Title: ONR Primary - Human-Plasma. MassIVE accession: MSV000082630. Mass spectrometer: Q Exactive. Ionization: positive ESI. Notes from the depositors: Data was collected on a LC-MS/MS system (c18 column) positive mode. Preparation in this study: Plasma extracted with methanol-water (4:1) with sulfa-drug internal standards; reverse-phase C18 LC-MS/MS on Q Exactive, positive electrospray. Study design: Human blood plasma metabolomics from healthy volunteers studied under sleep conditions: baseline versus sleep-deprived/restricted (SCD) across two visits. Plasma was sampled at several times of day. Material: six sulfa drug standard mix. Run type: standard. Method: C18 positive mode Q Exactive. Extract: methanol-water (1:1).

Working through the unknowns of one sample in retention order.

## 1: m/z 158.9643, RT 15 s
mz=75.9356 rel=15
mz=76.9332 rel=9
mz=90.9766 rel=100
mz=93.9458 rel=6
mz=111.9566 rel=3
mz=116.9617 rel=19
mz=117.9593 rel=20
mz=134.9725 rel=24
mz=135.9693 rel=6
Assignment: Likely inorganic or metal-containing ion. Confidence 0.65.

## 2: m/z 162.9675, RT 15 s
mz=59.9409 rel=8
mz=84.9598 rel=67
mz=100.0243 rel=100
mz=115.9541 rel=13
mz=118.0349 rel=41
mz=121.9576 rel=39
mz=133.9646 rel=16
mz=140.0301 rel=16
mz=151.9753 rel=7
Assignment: Likely inorganic or metal-containing ion. Confidence 0.80.

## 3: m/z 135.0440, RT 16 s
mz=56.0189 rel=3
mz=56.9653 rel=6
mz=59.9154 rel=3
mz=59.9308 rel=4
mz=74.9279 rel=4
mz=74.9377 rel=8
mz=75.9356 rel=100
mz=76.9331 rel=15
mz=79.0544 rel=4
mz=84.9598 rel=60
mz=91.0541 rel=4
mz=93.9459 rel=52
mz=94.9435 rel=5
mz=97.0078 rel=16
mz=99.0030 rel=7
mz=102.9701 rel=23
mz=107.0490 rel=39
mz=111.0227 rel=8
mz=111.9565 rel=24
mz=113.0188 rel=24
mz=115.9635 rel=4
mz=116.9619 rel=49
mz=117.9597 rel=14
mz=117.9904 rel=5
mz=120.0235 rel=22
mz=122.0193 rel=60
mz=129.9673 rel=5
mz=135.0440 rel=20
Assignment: Ion formula C8H7O2+; adduct and structure open. This scan alone may not settle the call. Much of the strong signal is not assigned to this ion.

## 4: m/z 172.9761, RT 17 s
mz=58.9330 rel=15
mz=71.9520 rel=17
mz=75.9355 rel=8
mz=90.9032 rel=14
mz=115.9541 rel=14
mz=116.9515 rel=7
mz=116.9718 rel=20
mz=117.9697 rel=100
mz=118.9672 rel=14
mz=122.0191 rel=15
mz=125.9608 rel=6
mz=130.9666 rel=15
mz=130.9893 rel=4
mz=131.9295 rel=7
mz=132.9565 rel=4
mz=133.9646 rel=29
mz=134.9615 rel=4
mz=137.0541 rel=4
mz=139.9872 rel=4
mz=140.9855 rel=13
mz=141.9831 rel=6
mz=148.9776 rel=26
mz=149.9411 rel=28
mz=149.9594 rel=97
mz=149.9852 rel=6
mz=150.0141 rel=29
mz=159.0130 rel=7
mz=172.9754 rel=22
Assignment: Likely inorganic or metal-containing ion. Confidence 0.80.

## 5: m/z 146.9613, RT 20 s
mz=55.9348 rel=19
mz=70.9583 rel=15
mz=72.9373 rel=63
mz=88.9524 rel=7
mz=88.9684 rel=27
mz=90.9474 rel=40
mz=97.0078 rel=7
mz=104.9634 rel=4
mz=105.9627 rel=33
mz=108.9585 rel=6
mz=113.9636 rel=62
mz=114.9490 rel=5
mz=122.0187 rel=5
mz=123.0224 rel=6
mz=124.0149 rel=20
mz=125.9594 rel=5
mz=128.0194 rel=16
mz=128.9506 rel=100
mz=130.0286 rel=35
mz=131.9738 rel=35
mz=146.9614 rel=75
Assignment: Likely inorganic or metal-containing ion. Confidence 0.80.

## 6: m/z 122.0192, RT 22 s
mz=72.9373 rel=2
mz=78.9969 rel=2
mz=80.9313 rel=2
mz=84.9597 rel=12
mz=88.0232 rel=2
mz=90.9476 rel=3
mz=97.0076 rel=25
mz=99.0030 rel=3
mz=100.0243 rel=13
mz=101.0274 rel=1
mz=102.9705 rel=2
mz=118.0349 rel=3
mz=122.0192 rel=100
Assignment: Likely magnesium adduct ion: MgC3H7O2Na+. This scan alone may not settle the call. Confidence 0.71.

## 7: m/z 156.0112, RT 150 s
mz=56.9652 rel=3
mz=65.0389 rel=28 label=C5H5+ (loss of CHNO2S)
mz=68.0498 rel=23 label=C4H6N+ (loss of C2O2S)
mz=72.9373 rel=44
mz=78.0340 rel=3
mz=79.0179 rel=4
mz=80.0496 rel=4
mz=90.9477 rel=20
mz=92.0494 rel=53 label=C6H6N+ (loss of O2S)
mz=93.0528 rel=2
mz=96.0443 rel=3
mz=108.0443 rel=100 label=C6H6NO+ (loss of OS)
mz=108.9583 rel=4
mz=109.0477 rel=4
mz=110.0600 rel=31
mz=113.9636 rel=56 label=C3NO2S+ (loss of C3H6)
mz=114.9657 rel=3
mz=115.9638 rel=7
mz=131.9740 rel=29
mz=132.9760 rel=3
mz=156.0116 rel=6 label=C6H6NO2S+ (precursor)
Assignment: Ion C6H6NO2S+, likely [M+H]+ of C6H5NO2S; structure open. Confidence 0.85.

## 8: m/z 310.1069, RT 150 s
mz=158.1085 rel=3
mz=166.8084 rel=3
mz=238.0862 rel=39 label=C15H12NO2+ (loss of C3H4O2)
mz=282.0760 rel=25 label=C16H12NO4+ (loss of C2H4)
mz=310.1069 rel=100 label=C18H16NO4+ (precursor)
Assignment: Ion C18H16NO4+, likely [M+H]+ of C18H15NO4; structure open. Confidence 0.89.
Structure candidates for C18H15NO4 [M+H]+, most likely first: ethyl 4-(1,3-dioxo-4H-isoquinolin-2-yl)benzoate, CCOC(=O)c1ccc(N2C(=O)Cc3ccccc3C2=O)cc1, p=35% | ethyl 2-(4-hydroxyphenyl)-4-oxoquinoline-1-carboxylate, CCOC(=O)n1c(-c2ccc(O)cc2)cc(=O)c2ccccc21, p=8% | CCn1c(-c2cccc(O)c2)cc(=O)c2cc(C(=O)O)ccc21, p=5% | none of these, p=52%

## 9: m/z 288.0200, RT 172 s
mz=65.0389 rel=3
mz=68.0498 rel=10 label=C4H6N+
mz=92.0495 rel=6 label=C6H6N+
mz=108.0443 rel=53 label=C6H6NO+
mz=109.0476 rel=6
mz=110.0602 rel=4
mz=132.0138 rel=5
mz=156.0113 rel=100 label=C6H6NO2S+
mz=157.0149 rel=14
mz=158.0066 rel=16
mz=288.0192 rel=3 label=C10H11ClN3O3S+ (precursor)
Assignment: Tentatively Cc1onc(NS(=O)(=O)c2ccc(N)cc2)c1Cl (C10H10ClN3O3S, [M+H]+). Confidence 0.67.
Structure candidates for C10H10ClN3O3S [M+H]+, most likely first: Cc1onc(NS(=O)(=O)c2ccc(N)cc2)c1Cl, p=67% | none of these, p=33%

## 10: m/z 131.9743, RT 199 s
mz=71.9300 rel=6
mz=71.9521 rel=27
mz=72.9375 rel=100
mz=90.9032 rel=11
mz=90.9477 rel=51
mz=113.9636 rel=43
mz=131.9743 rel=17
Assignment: Likely inorganic or metal-containing ion. Confidence 0.80.

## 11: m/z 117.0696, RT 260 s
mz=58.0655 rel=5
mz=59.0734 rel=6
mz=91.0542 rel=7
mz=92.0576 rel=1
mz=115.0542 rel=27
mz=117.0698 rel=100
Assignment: Ion formula C9H9+; adduct and structure open.

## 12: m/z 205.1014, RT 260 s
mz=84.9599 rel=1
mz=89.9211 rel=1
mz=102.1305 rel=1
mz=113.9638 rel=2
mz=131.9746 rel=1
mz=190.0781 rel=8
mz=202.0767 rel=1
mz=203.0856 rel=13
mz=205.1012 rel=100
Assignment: Best ion formula, uncertain: C16H13+.

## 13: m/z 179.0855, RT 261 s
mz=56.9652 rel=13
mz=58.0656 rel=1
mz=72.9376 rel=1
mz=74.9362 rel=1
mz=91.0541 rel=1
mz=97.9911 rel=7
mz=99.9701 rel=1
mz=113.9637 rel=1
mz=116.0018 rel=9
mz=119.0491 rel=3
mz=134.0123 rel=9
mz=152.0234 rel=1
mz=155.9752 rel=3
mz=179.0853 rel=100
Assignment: Best ion formula, uncertain: C14H11+. May be an in-source fragment.

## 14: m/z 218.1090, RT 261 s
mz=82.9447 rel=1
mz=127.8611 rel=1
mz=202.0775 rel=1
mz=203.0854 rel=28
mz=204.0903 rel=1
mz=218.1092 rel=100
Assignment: Formula candidates: C12H13FN3+ (67% of fragment height).

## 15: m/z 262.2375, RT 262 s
mz=56.0500 rel=4 label=C3H6N+
mz=58.0656 rel=5 label=C3H8N+
mz=60.0451 rel=3 label=C2H6NO+
mz=70.9779 rel=3
mz=74.0605 rel=2 label=C3H8NO+
mz=88.0758 rel=9 label=C4H10NO+
mz=122.0808 rel=10 label=C4H12NO3+
mz=134.9580 rel=3
mz=144.8459 rel=2
mz=175.1309 rel=3
mz=214.1215 rel=3
mz=214.2165 rel=41 label=C13H28NO+ (loss of CH4O2)
mz=262.2374 rel=100 label=C14H32NO3+ (precursor)
Assignment: [M+H]+ of C14H31NO3; a weak lead is N,N-bis(2-hydroxyethyl)decan-1-amine oxide, CCCCCCCCCC[N+]([O-])(CCO)CCO or something close to it. Confidence 0.62.
Structure candidates for C14H31NO3 [M+H]+, most likely first: N,N-bis(2-hydroxyethyl)decan-1-amine oxide, CCCCCCCCCC[N+]([O-])(CCO)CCO, p=62% | none of these, p=38%

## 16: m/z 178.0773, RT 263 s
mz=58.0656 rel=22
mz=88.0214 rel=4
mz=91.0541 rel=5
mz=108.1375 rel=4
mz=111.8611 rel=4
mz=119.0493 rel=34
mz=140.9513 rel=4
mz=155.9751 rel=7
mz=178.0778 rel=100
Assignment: Not annotated.

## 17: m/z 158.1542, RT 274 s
mz=57.0704 rel=14 label=C4H9+
mz=64.9777 rel=1
mz=72.0445 rel=1
mz=75.9450 rel=2
mz=76.9332 rel=5
mz=90.9766 rel=2
mz=102.0914 rel=46 label=C5H12NO+ (loss of C4H8)
mz=104.0817 rel=1
mz=117.9598 rel=10
mz=135.9701 rel=6
mz=158.1540 rel=100 label=C9H20NO+ (precursor)
Assignment: Ion C9H20NO+, likely [M+H]+ of C9H19NO; structure open. This scan alone may not settle the call. Confidence 0.92.

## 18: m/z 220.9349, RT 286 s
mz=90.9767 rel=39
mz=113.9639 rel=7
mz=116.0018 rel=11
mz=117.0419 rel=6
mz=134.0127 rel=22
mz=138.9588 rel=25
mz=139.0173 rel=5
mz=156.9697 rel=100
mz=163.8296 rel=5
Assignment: Likely inorganic or metal-containing ion. Confidence 0.80.

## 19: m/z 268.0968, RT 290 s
mz=56.9356 rel=4
mz=80.9482 rel=8
mz=103.9209 rel=5
mz=153.1178 rel=5
mz=212.1077 rel=22 label=C14H14NO+ (loss of C2O2)
mz=268.0970 rel=100 label=C16H14NO3+ (precursor)
Assignment: Ion formula C16H14NO3+; adduct and structure open. Confidence 0.92.
Structure candidates, most likely first: Coumarin 343, O=C(O)c1cc2cc3c4c(c2oc1=O)CCCN4CCC3 as [M+H-H2O]+, p=30% | 1-(4-methoxyphenyl)-4-phenylazetidine-2,3-dione, COc1ccc(N2C(=O)C(=O)C2c2ccccc2)cc1 as [M+H]+, p=3% | none of these, p=67%
